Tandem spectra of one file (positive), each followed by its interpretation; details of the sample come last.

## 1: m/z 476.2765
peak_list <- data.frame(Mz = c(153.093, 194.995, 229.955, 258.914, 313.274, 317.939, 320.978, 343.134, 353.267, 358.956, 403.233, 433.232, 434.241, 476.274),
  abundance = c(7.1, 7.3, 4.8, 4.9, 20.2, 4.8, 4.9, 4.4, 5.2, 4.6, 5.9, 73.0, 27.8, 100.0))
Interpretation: Likely the lipid LPE 16:0 (C21H44NO7P, [M+Na]+). Retention 265 s.
Peaks: 476.274 = C21H44NNaO7P+ precursor | 433.232 = C19H39NaO7P+ loss of C2H5N | 353.267 = C19H38NaO4+ loss of C2H6NO3P | 313.274 = C19H37O3+ loss of C2H7NNaO4P

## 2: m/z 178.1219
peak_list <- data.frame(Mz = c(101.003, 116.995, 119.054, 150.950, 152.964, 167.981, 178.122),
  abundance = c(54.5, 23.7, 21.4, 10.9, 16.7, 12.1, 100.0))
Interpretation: Best ion formula, uncertain: C11H16NO+. Some main peaks are unassigned, so the spectrum may be mixed. Retention 264 s.

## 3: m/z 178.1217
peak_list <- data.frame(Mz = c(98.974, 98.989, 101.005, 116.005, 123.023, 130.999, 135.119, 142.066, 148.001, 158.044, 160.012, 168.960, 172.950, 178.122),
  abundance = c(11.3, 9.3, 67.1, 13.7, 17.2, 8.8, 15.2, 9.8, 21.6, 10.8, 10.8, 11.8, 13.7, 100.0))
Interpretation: Best ion formula, uncertain: C11H16NO+. A better scan would help confirm this. Some main peaks are unassigned, so the spectrum may be mixed. Retention 256 s.

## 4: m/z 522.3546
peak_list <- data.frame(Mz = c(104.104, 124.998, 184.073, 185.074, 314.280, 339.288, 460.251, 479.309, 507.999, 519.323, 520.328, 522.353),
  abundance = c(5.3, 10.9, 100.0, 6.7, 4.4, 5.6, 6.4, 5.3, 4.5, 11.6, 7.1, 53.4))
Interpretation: Ion formula C26H53NO7P+; adduct and structure open. Likely class: Glycerophospholipids. A better scan would help confirm this. Retention 277 s.
Peaks: 522.353 = C26H53NO7P+ precursor | 479.309 = C24H48O7P+ loss of C2H5N | 339.288 = C21H39O3+ loss of C5H14NO4P | 184.073 = C5H15NO4P+

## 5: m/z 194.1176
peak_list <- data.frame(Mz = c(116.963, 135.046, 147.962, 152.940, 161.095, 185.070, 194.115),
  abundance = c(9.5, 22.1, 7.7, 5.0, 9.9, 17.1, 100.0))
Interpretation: Best ion formula, uncertain: C11H16NO2+. Retention 264 s.

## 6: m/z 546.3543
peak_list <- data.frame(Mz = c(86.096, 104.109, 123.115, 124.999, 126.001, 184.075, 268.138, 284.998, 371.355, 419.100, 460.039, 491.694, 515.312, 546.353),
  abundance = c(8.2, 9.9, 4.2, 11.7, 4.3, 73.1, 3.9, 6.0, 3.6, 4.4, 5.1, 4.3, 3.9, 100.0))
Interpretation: Ion C28H53NO7P+, likely [M+H]+ of C28H52NO7P; structure open. Likely class: Glycerophospholipids. Retention 273 s.
Peaks: 546.353 = C28H53NO7P+ precursor | 515.312 = C27H48O7P+ loss of CH5N | 184.075 = C12H10NO+ | 124.999 = C2H6O4P+ | 123.115 = C9H15+ | 86.096 = C5H12N+

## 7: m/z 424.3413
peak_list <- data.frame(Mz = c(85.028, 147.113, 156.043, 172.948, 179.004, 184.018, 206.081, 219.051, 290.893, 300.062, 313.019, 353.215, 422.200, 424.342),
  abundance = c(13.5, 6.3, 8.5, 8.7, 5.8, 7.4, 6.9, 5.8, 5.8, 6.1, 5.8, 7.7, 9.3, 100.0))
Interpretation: Best ion formula, uncertain: C25H46NO4+. A better scan would help confirm this. Retention 277 s.

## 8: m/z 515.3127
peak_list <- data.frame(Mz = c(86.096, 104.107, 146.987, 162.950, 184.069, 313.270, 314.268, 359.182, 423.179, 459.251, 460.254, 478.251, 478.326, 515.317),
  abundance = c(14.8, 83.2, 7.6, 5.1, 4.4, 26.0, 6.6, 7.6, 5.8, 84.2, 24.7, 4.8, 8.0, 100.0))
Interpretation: Losses from the precursor: C4H8 to 459.251. Low-mass fragments fit 104.107 C5H14NO+, 86.096 C5H12N+. Commonly read as 104.107 (choline), 86.096 (leucine or isoleucine immonium), though other structures fit. No confident formula. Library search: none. Retention 272 s.

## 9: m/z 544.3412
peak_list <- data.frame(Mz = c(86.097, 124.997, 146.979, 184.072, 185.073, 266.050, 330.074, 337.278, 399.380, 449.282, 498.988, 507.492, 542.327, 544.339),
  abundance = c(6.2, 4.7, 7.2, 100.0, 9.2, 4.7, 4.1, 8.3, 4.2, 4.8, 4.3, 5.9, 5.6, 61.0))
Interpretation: Tentatively the lipid LPC 20:4 or its isomer PC O-20:4 (C28H50NO7P, [M+H]+). Retention 247 s.
Peaks: 544.339 = C28H51NO7P+ precursor | 449.282 = C26H42O4P+ loss of C2H9NO3 | 399.380 = C25H51O3+ loss of C3NO4P | 184.072 = C5H15NO4P+ | 86.097 = C5H12N+

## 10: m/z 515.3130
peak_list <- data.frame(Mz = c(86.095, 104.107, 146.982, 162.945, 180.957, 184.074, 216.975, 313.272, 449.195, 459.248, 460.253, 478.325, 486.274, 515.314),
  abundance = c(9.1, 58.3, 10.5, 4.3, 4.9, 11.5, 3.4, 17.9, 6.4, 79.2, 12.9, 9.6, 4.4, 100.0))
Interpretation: Losses from the precursor: C4H8 to 459.248. Low-mass fragments fit 104.107 C5H14NO+, 86.095 C5H12N+. Commonly read as 104.107 (choline), though other structures fit. No confident formula. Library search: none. Retention 270 s.

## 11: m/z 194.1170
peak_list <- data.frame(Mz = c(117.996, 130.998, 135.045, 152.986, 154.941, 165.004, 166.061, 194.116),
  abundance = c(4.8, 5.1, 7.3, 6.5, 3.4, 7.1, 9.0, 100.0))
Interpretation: Best ion formula, uncertain: C11H16NO2+. Retention 277 s.

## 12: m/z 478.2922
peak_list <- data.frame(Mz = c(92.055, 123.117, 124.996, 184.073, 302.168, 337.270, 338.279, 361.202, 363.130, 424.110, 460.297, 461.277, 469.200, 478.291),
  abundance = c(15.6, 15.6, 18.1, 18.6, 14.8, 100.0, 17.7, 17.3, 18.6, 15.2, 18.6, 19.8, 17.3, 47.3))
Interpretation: Best ion formula, uncertain: C23H45NO7P+. Retention 251 s.

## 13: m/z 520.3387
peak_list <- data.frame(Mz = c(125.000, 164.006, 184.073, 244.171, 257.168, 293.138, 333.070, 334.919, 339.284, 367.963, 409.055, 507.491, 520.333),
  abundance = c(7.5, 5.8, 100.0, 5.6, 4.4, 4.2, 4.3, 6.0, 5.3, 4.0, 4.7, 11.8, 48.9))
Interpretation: Tentatively the lipid LPC 18:2 (C26H50NO7P, [M+H]+). Retention 247 s.
Peaks: 520.333 = C26H51NO7P+ precursor | 244.171 = C16H22NO+ | 184.073 = C5H15NO4P+ | 125.000 = C2H6O4P+

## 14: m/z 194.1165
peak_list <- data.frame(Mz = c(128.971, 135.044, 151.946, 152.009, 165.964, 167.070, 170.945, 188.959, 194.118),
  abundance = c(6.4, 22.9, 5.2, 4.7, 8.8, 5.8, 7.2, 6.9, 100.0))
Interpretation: Best ion formula, uncertain: C11H16NO2+. Retention 274 s.

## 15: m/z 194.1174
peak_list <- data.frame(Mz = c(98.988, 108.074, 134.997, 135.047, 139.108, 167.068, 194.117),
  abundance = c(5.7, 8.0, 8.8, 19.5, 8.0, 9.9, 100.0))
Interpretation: Best ion formula, uncertain: C11H16NO2+. Retention 266 s.

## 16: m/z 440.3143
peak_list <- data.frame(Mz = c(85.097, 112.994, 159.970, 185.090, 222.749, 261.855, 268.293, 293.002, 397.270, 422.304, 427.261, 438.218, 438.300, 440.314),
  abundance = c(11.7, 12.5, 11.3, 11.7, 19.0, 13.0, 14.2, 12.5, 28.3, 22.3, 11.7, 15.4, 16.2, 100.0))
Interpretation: Best ion formula, uncertain: C28H42NO3+. Some main peaks are unassigned, so the spectrum may be mixed. Retention 278 s.

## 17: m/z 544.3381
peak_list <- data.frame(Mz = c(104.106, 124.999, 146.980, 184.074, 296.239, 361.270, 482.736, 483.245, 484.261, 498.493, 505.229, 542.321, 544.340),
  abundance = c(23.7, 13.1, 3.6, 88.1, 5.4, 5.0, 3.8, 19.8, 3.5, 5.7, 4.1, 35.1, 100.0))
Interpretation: Likely the lipid LPC 20:4 (C28H50NO7P, [M+H]+). Retention 252 s.
Peaks: 544.340 = C28H51NO7P+ precursor | 361.270 = C23H37O3+ loss of C5H14NO4P | 296.239 = C21H30N+ | 184.074 = C5H15NO4P+ | 124.999 = C2H6O4P+ | 104.106 = C5H14NO+

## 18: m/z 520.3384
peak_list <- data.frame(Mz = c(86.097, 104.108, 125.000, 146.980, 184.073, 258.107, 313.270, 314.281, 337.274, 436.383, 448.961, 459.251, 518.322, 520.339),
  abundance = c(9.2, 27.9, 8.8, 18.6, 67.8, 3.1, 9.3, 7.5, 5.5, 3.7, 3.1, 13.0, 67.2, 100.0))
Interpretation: Ion C26H51NO7P+, likely [M+H]+ of C26H50NO7P; structure open. Likely class: Glycerophospholipids. Retention 259 s.
Peaks: 520.339 = C26H51NO7P+ precursor | 337.274 = C21H37O3+ loss of C5H14NO4P | 258.107 = C8H21NO6P+ | 184.073 = C5H15NO4P+ | 125.000 = C2H6O4P+ | 104.108 = C5H14NO+ | 86.097 = C5H12N+

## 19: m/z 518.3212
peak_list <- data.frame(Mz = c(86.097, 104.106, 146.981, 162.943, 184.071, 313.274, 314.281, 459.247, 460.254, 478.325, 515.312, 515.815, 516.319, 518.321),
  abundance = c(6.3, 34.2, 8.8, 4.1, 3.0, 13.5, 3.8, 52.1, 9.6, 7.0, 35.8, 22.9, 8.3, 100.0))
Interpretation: Likely the lipid LPC 16:0 (C24H50NO7P, [M+Na]+). Retention 270 s.
Peaks: 518.321 = C24H50NNaO7P+ precursor | 459.247 = C21H41NaO7P+ loss of C3H9N | 313.274 = C19H37O3+ | 146.981 = C2H5NaO4P+ | 104.106 = C5H14NO+ | 86.097 = C5H12N+

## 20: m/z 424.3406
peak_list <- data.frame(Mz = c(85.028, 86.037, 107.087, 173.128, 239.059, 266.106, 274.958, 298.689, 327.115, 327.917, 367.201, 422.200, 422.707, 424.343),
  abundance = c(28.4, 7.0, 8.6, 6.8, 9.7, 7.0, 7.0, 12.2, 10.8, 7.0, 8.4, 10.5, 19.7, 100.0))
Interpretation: Ion formula C25H46NO4+; adduct and structure open. A better scan would help confirm this. Retention 276 s.

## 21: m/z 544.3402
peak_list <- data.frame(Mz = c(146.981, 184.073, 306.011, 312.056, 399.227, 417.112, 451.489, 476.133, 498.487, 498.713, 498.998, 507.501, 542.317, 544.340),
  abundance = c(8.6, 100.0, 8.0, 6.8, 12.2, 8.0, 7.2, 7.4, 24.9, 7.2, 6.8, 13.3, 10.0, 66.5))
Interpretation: Best ion formula, uncertain: C28H51NO7P+. Likely class: Glycerophospholipids. Retention 248 s.
Peaks: 544.340 = C28H51NO7P+ precursor | 399.227 = C21H36O5P+ loss of C7H15NO2 | 184.073 = C5H15NO4P+

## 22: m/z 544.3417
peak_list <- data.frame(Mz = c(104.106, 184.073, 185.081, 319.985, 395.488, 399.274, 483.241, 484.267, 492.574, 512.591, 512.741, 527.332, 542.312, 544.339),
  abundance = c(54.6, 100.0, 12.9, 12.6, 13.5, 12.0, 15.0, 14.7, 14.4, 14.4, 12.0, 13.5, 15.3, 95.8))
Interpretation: Ion C28H51NO7P+, likely [M+H]+ of C28H50NO7P; structure open. Likely class: Glycerophospholipids. Retention 258 s.
Peaks: 544.339 = C28H51NO7P+ precursor | 185.081 = C9H13O4+ | 184.073 = C5H15NO4P+ | 104.106 = C5H14NO+

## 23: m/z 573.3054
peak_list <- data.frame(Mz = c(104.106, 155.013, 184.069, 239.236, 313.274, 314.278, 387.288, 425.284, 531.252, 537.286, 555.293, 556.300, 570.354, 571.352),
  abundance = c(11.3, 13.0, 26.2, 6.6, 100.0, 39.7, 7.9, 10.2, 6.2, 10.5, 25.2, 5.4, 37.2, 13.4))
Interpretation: Tentatively the lipid LPI 16:0 (C25H49O12P, [M+H]+). A better scan would help confirm this. Retention 266 s.
Peaks: 555.293 = C25H48O11P+ loss of H2O | 531.252 = C22H44O12P+ loss of C3H6 | 425.284 = C24H42O4P+ loss of CH8O8 | 313.274 = C19H37O3+ | 239.236 = C16H31O+

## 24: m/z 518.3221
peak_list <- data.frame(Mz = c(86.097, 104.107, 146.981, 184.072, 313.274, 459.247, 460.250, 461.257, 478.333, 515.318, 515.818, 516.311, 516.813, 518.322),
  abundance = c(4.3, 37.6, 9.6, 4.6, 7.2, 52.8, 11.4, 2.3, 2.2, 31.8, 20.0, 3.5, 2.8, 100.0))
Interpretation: Likely the lipid LPC 16:0 (C24H50NO7P, [M+Na]+). Retention 272 s.
Peaks: 518.322 = C24H50NNaO7P+ precursor | 459.247 = C21H41NaO7P+ loss of C3H9N | 313.274 = C19H37O3+ | 146.981 = C2H5NaO4P+ | 104.107 = C5H14NO+ | 86.097 = C5H12N+

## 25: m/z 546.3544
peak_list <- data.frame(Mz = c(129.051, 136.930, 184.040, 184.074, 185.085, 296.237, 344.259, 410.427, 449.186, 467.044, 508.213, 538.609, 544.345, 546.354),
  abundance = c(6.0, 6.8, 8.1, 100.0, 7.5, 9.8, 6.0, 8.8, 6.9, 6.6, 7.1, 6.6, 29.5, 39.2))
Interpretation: Ion C28H53NO7P+, likely [M+H]+ of C28H52NO7P; structure open. Likely class: Glycerophospholipids. Retention 264 s.
Peaks: 546.354 = C28H53NO7P+ precursor | 184.040 = C11H6NO2+

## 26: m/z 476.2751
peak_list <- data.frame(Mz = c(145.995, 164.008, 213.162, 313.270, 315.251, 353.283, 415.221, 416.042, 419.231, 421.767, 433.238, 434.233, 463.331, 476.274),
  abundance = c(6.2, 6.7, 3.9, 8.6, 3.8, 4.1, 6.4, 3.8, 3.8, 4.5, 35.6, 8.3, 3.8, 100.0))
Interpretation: Ion formula C21H44NNaO7P+; adduct and structure open. Retention 266 s.

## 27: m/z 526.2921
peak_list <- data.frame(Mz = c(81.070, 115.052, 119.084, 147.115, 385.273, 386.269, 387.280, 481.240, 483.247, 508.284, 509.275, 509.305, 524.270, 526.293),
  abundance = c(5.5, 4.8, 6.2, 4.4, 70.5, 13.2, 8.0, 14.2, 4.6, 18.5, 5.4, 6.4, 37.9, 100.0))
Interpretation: Ion formula C27H45NO7P+; adduct and structure open. Likely class: Glycerophospholipids. A better scan would help confirm this. Retention 251 s.
Peaks: 526.293 = C27H45NO7P+ precursor | 508.284 = C27H43NO6P+ loss of H2O | 483.247 = C25H40O7P+ loss of C2H5N | 385.273 = C25H37O3+ loss of C2H8NO4P | 81.070 = C6H9+

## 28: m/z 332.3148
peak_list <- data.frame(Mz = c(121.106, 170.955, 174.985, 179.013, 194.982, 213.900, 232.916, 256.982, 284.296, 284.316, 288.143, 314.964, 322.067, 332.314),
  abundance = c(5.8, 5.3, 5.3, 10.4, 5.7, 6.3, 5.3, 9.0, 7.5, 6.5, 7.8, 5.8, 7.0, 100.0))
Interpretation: Best ion formula, uncertain: C19H42NO3+. A better scan would help confirm this. Retention 249 s.

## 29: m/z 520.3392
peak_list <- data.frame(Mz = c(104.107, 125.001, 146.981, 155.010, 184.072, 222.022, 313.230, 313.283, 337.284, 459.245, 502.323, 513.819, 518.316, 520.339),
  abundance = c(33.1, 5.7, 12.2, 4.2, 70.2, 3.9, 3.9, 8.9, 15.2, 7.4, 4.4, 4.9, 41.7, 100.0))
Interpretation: Tentatively the lipid LPC 18:2 (C26H50NO7P, [M+H]+). Retention 262 s.
Peaks: 520.339 = C26H51NO7P+ precursor | 337.284 = C18H42O3P+ loss of C8H9NO4 | 184.072 = C5H15NO4P+ | 155.010 = C3H8O5P+ | 104.107 = C5H14NO+

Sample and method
MS platform: maXis
Run type: pooled QC
Project: CalTech murine model autism study
